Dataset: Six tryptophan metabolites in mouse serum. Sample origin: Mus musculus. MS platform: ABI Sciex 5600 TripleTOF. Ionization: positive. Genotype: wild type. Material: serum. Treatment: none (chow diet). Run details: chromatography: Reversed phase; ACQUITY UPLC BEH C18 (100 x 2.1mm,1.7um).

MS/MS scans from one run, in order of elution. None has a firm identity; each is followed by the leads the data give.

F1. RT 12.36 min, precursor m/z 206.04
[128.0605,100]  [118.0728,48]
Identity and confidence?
Reads as inorganic or metal-containing ion. A better scan would help confirm this. Confidence 0.78.

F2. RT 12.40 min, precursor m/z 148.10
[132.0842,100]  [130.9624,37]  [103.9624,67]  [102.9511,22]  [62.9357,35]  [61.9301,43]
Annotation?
Reads as inorganic or metal-containing ion. A better scan would help confirm this. Confidence 0.78.

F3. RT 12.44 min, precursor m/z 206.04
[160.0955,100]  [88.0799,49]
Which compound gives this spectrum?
Reads as inorganic or metal-containing ion. A better scan would help confirm this. Confidence 0.78.

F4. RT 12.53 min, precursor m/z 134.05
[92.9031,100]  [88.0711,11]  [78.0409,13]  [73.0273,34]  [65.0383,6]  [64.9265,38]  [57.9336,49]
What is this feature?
Reads as inorganic or metal-containing ion. Confidence 0.80.

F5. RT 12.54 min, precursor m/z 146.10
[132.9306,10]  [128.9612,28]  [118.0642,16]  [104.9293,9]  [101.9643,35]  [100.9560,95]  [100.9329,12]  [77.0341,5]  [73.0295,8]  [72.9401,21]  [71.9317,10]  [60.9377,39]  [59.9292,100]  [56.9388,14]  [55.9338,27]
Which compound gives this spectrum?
Reads as inorganic or metal-containing ion. Confidence 0.80.

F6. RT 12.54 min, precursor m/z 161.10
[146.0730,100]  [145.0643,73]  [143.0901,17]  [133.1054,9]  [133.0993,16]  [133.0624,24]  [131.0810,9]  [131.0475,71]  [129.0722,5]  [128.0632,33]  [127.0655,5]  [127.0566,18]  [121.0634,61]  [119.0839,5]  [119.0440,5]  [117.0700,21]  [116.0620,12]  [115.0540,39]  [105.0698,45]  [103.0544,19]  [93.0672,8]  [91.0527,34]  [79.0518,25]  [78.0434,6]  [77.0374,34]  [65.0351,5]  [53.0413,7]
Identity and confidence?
Reads as inorganic or metal-containing ion. A better scan would help confirm this. Confidence 0.78.

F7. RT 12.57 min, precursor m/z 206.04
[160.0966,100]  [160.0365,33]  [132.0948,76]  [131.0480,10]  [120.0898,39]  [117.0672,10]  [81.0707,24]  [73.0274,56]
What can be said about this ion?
Reads as inorganic or metal-containing ion. A better scan would help confirm this. Confidence 0.78.

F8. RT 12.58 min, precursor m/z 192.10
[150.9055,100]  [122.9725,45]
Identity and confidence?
Reads as inorganic or metal-containing ion. A better scan would help confirm this. Confidence 0.78.

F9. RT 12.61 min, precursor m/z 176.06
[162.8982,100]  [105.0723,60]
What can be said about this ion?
Reads as inorganic or metal-containing ion. A better scan would help confirm this. Confidence 0.78.

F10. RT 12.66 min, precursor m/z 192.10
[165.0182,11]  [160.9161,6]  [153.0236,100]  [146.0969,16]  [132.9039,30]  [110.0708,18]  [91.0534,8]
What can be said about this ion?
Reads as inorganic or metal-containing ion. A better scan would help confirm this. Confidence 0.78.

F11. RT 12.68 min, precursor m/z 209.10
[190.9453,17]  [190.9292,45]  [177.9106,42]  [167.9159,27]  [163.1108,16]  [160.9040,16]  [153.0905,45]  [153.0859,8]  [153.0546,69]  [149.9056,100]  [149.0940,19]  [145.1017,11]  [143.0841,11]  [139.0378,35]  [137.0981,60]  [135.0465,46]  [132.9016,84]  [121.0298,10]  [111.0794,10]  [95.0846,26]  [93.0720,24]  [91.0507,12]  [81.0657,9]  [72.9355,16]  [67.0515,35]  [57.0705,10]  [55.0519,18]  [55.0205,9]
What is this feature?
Reads as inorganic or metal-containing ion. A better scan would help confirm this. Confidence 0.78.

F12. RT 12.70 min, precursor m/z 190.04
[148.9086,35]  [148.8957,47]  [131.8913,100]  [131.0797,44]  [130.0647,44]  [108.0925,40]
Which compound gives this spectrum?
Reads as inorganic or metal-containing ion. A better scan would help confirm this. Confidence 0.78.

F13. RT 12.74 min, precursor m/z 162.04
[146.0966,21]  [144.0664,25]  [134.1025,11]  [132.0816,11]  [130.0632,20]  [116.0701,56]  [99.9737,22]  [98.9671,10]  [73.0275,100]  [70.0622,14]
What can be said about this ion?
Unknown.

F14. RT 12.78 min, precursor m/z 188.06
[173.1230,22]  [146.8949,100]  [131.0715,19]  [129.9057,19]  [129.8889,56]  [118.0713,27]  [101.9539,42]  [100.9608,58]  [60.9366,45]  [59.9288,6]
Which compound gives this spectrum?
Reads as inorganic or metal-containing ion. A better scan would help confirm this. Confidence 0.78.

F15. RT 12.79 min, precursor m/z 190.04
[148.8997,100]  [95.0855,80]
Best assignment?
Reads as inorganic or metal-containing ion. A better scan would help confirm this. Confidence 0.78.

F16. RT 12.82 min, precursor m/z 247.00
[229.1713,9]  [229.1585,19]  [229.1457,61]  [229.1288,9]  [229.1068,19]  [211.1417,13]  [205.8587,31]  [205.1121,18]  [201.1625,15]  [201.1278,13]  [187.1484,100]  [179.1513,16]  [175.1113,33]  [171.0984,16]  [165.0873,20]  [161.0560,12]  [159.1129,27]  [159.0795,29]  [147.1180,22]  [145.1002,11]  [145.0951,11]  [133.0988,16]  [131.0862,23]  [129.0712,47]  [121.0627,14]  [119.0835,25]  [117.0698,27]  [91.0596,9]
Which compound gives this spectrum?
Unassigned.

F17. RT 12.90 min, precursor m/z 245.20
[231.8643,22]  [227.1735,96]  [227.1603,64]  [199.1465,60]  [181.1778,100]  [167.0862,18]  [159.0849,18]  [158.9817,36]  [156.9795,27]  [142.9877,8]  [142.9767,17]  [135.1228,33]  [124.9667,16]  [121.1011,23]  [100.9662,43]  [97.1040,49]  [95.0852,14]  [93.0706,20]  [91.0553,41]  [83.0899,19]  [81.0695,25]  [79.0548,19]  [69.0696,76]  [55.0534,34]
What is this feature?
Reads as inorganic or metal-containing ion. A better scan would help confirm this. Confidence 0.78.

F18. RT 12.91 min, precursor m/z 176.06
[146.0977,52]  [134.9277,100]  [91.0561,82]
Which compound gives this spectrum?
Reads as inorganic or metal-containing ion. A better scan would help confirm this. Confidence 0.78.

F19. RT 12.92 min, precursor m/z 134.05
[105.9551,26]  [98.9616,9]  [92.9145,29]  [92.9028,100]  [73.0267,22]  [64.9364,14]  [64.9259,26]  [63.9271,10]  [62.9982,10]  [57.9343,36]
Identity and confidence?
Reads as inorganic or metal-containing ion. Confidence 0.80.
